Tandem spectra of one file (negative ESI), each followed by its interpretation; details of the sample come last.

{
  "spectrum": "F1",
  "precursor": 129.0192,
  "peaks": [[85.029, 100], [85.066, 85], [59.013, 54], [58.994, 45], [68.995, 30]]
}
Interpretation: Composition C5H5O4-; not identified further. The spectrum may be mixed. Retention 931 s. Collision energy 40.

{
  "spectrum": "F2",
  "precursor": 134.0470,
  "peaks": [[134.047, 100, "C5H4N5- precursor"], [107.036, 21, "C4H3N4- loss of HCN"], [90.933, 5], [121.308, 2]]
}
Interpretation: Composition C5H4N5-; not identified further. This scan alone may not settle the call. Retention 923 s. Collision energy 40.

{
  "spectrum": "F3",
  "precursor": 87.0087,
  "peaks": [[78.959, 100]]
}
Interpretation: Best ion formula, uncertain: C3H3O3-. Much of the strong signal is not assigned to this ion. The spectrum may be mixed. Retention 923 s. Collision energy 40.

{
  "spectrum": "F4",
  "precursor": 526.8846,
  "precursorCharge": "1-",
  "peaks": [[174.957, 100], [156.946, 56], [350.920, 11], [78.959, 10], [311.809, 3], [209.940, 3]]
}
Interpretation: Likely inorganic or metal-containing ion. Retention 921 s. Collision energy 40.

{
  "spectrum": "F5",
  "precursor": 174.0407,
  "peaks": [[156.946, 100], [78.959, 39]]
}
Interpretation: Best ion formula, uncertain: C6H8NO5-. Much of the strong signal is not assigned to this ion. Retention 933 s. Collision energy 40.

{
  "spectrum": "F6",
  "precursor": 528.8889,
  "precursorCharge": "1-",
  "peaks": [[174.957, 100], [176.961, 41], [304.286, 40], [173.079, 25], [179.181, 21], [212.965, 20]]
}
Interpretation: Likely inorganic or metal-containing ion. This scan alone may not settle the call. Retention 932 s. Collision energy 40.

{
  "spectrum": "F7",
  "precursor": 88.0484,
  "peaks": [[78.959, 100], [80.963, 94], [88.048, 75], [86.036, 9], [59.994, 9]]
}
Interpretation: Best ion formula, uncertain: C4H7O2-. What was isolated is the M+1 isotope of that ion. The spectrum may be mixed. Retention 925 s. Collision energy 40.

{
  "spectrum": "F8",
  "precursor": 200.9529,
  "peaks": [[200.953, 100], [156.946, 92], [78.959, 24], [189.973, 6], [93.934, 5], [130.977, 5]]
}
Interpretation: Likely inorganic or metal-containing ion. Retention 922 s. Collision energy 40.

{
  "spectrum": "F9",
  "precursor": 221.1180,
  "peaks": [[93.035, 100, "C6H5O-"], [137.024, 84, "C7H5O3- loss of C6H12"], [221.120, 59, "C13H17O3- precursor"], [206.126, 20], [99.081, 13, "C6H11O-"], [156.945, 9], [98.939, 8], [136.053, 8], [84.870, 7], [88.981, 7], [87.948, 7]]
}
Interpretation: [M-H]- of C13H18O3; a weak lead is Hexyl salicylate, CCCCCCOC(=O)c1ccccc1O or something close to it. Likely class: Benzene and substituted derivatives. Retention 928 s. Collision energy 40.
Candidates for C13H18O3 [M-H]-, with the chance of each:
  Hexyl salicylate, CCCCCCOC(=O)c1ccccc1O 0.39
  other 0.61

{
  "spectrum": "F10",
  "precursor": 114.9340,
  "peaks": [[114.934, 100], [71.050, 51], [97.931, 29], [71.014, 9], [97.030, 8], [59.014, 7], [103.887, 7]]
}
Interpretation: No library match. Formula: undetermined. The spectrum may be mixed. Retention 920 s. Collision energy 40.

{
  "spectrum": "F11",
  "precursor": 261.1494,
  "peaks": [[93.034, 100, "C6H5O-"], [261.150, 99, "C16H21O3- precursor"], [137.024, 91, "C7H5O3-"], [85.013, 9]]
}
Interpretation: Tentatively Homosalate, CC1CC(OC(=O)c2ccccc2O)CC(C)(C)C1 (C16H22O3, [M-H]-). Retention 929 s. Collision energy 40.
Candidates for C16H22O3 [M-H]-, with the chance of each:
  Homosalate, CC1CC(OC(=O)c2ccccc2O)CC(C)(C)C1 0.65
  2-(3,3,5-trimethylcyclohexyl)oxybenzoic acid, CC1CC(Oc2ccccc2C(=O)O)CC(C)(C)C1 0.06
  other 0.29

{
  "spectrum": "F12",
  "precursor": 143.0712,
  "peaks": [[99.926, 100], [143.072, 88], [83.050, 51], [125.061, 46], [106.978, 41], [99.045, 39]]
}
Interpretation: Composition C7H11O3-; not identified further. The spectrum may be mixed. Retention 928 s. Collision energy 40.

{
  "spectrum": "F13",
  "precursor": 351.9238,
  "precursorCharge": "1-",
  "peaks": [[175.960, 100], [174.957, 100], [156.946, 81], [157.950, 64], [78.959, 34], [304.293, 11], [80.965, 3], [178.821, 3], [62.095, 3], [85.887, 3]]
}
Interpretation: Likely inorganic or metal-containing ion. Retention 921 s. Collision energy 40.

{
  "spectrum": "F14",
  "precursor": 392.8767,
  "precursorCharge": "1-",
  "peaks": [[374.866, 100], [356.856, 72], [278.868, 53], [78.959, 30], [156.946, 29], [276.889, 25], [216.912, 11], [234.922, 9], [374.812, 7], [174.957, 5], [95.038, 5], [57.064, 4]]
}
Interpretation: Likely inorganic or metal-containing ion. Retention 922 s. Collision energy 40.

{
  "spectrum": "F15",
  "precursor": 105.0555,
  "peaks": [[59.014, 100, "C2H3O2- loss of C2H6O"], [61.029, 46, "C2H5O2- loss of C2H4O"], [78.959, 9], [61.032, 8], [71.027, 8]]
}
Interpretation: [M-H]- of C4H10O3; a weak lead is Diethylene glycol, OCCOCCO or something close to it. Likely class: Organooxygen compounds. Retention 928 s. Collision energy 40.
Candidates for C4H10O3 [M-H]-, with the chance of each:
  Diethylene glycol, OCCOCCO 0.49
  other 0.51

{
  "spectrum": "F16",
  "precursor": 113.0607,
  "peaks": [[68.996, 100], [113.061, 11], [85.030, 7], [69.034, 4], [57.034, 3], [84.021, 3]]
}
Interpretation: C6H9O2-; most likely C6H10O2 as [M-H]-. No structure assigned. Much of the strong signal is not assigned to this ion. The spectrum may be mixed. Retention 936 s. Collision energy 40.

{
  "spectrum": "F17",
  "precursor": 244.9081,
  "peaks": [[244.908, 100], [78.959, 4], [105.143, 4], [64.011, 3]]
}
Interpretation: Best ion formula, uncertain: C8Cl3N2O-. Retention 921 s. Collision energy 40.

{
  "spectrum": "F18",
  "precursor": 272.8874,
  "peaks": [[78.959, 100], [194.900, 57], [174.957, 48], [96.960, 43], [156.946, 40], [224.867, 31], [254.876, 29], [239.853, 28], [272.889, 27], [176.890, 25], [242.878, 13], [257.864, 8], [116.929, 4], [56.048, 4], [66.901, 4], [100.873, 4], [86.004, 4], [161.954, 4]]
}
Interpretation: Likely inorganic or metal-containing ion. Retention 936 s. Collision energy 40.

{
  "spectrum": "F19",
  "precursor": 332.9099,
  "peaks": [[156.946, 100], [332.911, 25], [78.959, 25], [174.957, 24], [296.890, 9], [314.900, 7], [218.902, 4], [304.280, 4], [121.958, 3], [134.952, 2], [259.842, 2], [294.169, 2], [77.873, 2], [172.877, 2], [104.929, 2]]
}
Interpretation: Likely inorganic or metal-containing ion. Retention 929 s. Collision energy 40.

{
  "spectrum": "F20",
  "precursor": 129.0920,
  "peaks": [[129.092, 100, "C7H13O2- precursor"], [85.029, 3, "C4H5O2- loss of C3H8"], [59.014, 2, "C2H3O2- loss of C5H10"], [96.908, 2], [85.065, 2, "C5H9O- loss of C2H4O"], [75.017, 2]]
}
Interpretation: C7H13O2-; most likely C7H14O2 as [M-H]-. No structure assigned. Retention 922 s. Collision energy 40.
Candidates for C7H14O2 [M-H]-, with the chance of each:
  Isoamyl acetate, CC(=O)OCCC(C)C 0.14
  4-methylhex-1-ene-2,3-diol, C=C(O)C(O)C(C)CC 0.03
  pentyl acetate, CCCCCOC(C)=O 0.03
  other 0.80

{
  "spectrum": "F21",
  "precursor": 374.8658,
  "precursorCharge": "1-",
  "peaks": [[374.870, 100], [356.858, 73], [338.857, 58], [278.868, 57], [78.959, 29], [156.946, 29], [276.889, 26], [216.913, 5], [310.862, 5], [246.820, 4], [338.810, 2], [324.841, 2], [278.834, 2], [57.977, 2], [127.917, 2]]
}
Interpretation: Likely inorganic or metal-containing ion. The spectrum may be mixed. Retention 934 s. Collision energy 40.

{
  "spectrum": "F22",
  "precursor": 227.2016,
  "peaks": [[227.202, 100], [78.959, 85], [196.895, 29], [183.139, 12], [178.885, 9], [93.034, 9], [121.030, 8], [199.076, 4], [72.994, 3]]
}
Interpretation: Best ion formula, uncertain: C14H27O2-. Retention 925 s. Collision energy 40.

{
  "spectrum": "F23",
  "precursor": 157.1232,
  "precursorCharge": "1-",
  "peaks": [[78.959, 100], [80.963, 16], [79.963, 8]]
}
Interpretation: Best ion formula, uncertain: C9H17O2-. Much of the strong signal is not assigned to this ion. The spectrum may be mixed. Retention 935 s. Collision energy 40.

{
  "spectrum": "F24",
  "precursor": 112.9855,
  "peaks": [[68.996, 100, "CF3- loss of CO2"], [112.986, 4, "C2F3O2- precursor"], [85.029, 3], [57.034, 3], [69.034, 2]]
}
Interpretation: [M-H]- of C2HF3O2; a weak lead is Trifluoroacetic acid, O=C(O)C(F)(F)F or something close to it. Likely class: Carboxylic acids and derivatives. Retention 934 s. Collision energy 40.
Candidates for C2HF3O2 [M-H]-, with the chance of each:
  Trifluoroacetic acid, O=C(O)C(F)(F)F 0.49
  other 0.51

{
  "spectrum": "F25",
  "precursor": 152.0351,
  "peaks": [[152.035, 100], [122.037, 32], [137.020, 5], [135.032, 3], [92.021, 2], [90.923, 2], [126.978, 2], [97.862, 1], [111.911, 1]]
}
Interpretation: Composition C7H6NO3-; not identified further. This scan alone may not settle the call. Retention 932 s. Collision energy 40.

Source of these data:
Instrument: Thermo Q Exactive HF-X Orbitrap
Run type: pooled QC
Method: data-dependent MS/MS, negative mode
Sample: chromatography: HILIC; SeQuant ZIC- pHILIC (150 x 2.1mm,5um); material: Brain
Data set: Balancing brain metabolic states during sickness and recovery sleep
